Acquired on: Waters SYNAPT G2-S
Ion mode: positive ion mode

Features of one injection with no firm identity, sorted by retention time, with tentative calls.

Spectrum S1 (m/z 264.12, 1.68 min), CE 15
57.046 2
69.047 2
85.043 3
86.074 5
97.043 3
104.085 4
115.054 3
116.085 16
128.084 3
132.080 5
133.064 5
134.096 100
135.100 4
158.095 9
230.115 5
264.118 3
Unknown.

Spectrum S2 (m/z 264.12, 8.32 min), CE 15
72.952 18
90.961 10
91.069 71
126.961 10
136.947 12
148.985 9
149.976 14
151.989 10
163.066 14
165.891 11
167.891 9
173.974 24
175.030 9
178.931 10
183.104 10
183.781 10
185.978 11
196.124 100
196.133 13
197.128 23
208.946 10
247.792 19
No annotation.

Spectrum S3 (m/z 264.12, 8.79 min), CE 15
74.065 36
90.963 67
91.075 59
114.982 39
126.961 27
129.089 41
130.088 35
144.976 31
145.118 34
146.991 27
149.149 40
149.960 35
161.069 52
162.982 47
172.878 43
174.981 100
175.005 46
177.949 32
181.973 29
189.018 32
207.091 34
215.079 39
Not annotated.

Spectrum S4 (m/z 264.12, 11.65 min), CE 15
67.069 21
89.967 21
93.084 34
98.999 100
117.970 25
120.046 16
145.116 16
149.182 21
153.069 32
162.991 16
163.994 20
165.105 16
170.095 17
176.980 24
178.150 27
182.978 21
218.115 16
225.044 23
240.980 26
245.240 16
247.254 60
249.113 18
Unknown.

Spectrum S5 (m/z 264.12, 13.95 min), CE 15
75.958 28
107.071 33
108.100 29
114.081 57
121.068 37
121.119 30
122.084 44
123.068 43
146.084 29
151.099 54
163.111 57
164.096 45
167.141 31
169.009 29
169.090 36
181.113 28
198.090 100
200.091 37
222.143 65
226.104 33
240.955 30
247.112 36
No confident match or formula.

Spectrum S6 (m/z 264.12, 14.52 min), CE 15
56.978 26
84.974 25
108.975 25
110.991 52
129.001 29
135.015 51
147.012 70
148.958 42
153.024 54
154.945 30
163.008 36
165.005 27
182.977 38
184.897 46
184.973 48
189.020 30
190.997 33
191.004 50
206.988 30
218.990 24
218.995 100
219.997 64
Reads as inorganic or metal-containing ion. A better scan would help confirm this.
